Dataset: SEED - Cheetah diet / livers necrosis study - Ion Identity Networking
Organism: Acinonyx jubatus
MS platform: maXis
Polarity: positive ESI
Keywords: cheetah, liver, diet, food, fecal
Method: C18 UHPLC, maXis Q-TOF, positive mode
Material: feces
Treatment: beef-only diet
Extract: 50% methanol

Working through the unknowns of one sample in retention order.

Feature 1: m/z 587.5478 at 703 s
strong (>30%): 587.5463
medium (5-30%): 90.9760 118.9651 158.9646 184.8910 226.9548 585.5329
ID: Reads as inorganic or metal-containing ion. (p = 0.80)

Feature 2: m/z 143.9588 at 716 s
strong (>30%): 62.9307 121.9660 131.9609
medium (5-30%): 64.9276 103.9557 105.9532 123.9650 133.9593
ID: Reads as inorganic or metal-containing ion. (p = 0.80)

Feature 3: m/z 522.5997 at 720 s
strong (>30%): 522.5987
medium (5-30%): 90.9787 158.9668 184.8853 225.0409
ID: Reads as inorganic or metal-containing ion. (p = 0.80)

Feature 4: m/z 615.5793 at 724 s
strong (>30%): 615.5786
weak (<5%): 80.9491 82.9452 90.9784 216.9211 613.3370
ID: Composition C38H76N2NaO2+; not identified further. This ion alone may not settle the call.

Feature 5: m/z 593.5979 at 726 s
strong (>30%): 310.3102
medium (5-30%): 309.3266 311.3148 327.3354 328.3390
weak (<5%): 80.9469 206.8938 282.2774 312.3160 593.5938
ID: Ion formula probably C38H77N2O2+. This spectrum alone may not be enough to confirm it. (p = 0.84).
Ranked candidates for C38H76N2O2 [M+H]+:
CCCCCCCCCCCCCCCCCC(=O)NCCNC(=O)CCCCCCCCCCCCCCCCC 0.52
N-(2-aminoethyl)-N-octadecanoyloctadecanamide, CCCCCCCCCCCCCCCCCC(=O)N(CCN)C(=O)CCCCCCCCCCCCCCCCC 0.03
not listed 0.45
Peak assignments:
309.3266 C20H41N2+
310.3102 C20H40NO+
593.5938 C38H77N2O2+ (precursor)

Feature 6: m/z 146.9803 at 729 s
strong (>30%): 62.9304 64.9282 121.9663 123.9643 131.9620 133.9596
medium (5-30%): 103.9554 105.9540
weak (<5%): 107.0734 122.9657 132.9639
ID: Reads as inorganic or metal-containing ion. (p = 0.80)

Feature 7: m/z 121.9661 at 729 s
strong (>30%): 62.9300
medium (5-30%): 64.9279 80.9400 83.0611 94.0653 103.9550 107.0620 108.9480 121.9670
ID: Reads as inorganic or metal-containing ion. (p = 0.80)

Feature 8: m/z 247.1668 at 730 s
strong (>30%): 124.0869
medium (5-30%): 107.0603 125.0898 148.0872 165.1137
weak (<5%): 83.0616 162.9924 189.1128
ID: Ion formula probably C12H19N6+. (p = 0.74).
Peak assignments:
107.0603 C6H7N2+ (C6H12N4 lost)
124.0869 C6H10N3+ (C6H9N3 lost)
148.0872 C8H10N3+ (C4H9N3 lost)
165.1137 C8H13N4+ (C4H6N2 lost)

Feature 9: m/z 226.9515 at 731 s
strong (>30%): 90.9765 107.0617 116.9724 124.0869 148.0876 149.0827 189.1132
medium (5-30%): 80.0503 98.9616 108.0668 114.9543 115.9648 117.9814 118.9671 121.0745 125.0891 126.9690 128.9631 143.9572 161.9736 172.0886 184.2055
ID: Reads as inorganic or metal-containing ion. A better scan would help confirm this. (p = 0.78)

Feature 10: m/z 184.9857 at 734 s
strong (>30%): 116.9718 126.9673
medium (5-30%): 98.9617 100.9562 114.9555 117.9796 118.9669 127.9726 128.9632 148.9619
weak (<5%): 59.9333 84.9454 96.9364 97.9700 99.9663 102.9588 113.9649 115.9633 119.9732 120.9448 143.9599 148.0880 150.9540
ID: Reads as inorganic or metal-containing ion. (p = 0.80)

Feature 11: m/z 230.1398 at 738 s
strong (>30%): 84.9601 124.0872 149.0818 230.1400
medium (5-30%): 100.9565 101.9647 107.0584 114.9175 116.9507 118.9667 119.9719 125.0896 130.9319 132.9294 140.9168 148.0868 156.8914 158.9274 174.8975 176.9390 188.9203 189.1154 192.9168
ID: Ion formula probably C12H16N5+. A better scan would help confirm this. (p = 0.88).
Peak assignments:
124.0872 C6H10N3+ (C6H6N2 lost)
148.0868 C8H10N3+ (C4H6N2 lost)
149.0818 C7H9N4+ (C5H7N lost)
230.1400 C12H16N5+ (precursor)

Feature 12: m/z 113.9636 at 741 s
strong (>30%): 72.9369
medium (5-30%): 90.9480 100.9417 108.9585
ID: Reads as inorganic or metal-containing ion. (p = 0.80)

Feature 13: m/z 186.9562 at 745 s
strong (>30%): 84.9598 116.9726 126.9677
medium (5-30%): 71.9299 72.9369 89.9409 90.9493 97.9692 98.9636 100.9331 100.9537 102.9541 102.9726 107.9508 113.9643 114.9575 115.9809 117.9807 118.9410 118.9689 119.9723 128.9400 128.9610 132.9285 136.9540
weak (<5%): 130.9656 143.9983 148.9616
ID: Reads as inorganic or metal-containing ion. (p = 0.80)

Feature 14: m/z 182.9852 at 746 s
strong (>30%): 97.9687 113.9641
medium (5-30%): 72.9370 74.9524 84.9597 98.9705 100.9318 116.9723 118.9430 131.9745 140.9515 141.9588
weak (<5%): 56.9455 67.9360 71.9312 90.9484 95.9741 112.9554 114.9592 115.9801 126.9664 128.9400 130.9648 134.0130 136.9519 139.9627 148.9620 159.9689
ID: Reads as inorganic or metal-containing ion. (p = 0.80)
